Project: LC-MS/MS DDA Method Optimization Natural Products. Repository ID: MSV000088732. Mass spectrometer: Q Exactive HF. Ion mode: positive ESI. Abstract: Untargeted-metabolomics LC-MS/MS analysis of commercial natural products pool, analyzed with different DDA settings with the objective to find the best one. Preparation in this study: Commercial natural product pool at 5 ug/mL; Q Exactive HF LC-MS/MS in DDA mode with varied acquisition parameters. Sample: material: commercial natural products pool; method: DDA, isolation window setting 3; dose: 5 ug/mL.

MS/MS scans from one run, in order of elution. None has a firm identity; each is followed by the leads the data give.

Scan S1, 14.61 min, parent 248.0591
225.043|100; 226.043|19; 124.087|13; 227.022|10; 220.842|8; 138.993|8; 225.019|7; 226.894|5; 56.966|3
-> Reads as siloxane background ion. (p = 0.95)

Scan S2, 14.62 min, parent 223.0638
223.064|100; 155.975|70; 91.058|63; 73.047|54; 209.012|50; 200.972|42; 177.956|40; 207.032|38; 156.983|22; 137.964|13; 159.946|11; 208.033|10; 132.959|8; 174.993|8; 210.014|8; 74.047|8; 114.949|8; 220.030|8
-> Reads as inorganic or metal-containing ion. This scan alone may not settle the call. (p = 0.78)

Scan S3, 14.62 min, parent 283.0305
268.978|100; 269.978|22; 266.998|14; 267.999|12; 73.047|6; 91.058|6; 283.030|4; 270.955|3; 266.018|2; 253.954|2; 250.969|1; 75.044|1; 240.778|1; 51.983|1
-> Reads as inorganic or metal-containing ion. (p = 0.80)

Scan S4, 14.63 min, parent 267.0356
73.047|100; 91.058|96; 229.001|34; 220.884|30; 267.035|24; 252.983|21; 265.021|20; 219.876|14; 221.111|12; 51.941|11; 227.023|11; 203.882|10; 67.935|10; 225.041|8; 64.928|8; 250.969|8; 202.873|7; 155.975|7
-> Reads as metal adduct ion. This scan alone may not settle the call. (p = 0.95)

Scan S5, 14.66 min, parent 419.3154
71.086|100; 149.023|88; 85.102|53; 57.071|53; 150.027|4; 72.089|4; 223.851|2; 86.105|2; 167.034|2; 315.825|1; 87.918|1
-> C26H43O4+; most likely C26H42O4 as [M+H]+. No structure assigned. Class: Benzene and substituted derivatives. (p = 0.99).
Annotated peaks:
  149.023: C8H5O3+
  85.102: C6H13+
  71.086: C5H11+
  57.071: C4H9+
Chance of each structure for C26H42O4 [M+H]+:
  Diisononyl phthalate, CC(C)CCCCCCOC(=O)c1ccccc1C(=O)OCCCCCCC(C)C, p=0.30
  Bis(3,5,5-trimethylhexyl) phthalate, CC(CCOC(=O)c1ccccc1C(=O)OCCC(C)CC(C)(C)C)CC(C)(C)C, p=0.05
  bis(2,4-dimethylheptyl) benzene-1,2-dicarboxylate, CCCC(C)CC(C)COC(=O)c1ccccc1C(=O)OCC(C)CC(C)CCC, p=0.03
  something else, p=0.62

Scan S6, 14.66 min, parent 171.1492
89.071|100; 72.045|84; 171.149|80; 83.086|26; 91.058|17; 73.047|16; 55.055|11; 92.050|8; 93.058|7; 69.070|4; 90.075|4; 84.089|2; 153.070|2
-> Tentatively 3-Cyclohexyl-1,1-dimethylurea, CN(C)C(=O)NC1CCCCC1 or a related isomer (C9H18N2O, [M+H]+). (p = 0.56).
Annotated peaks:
  171.149: precursor
  92.050: C6H6N+ (C3H13NO lost)
  89.071: C3H9N2O+ (C6H10 lost)
  83.086: C6H11+ (C3H8N2O lost)
  72.045: C3H6NO+ (C6H13N lost)
  69.070: C5H9+ (C4H10N2O lost)
  55.055: C4H7+ (C5H12N2O lost)
Chance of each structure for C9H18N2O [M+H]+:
  3-Cyclohexyl-1,1-dimethylurea, CN(C)C(=O)NC1CCCCC1, p=0.38
  something else, p=0.62

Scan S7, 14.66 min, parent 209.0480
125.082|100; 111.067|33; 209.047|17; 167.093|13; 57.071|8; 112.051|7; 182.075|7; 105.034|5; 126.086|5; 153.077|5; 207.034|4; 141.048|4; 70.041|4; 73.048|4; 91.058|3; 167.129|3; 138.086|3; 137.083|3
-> Reads as metal adduct ion. This scan alone may not settle the call. (p = 0.95)

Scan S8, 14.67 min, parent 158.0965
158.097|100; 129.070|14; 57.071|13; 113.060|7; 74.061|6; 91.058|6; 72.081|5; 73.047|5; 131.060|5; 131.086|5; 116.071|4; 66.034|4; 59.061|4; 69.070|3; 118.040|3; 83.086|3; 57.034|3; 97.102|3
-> The ion is C11H12N+.
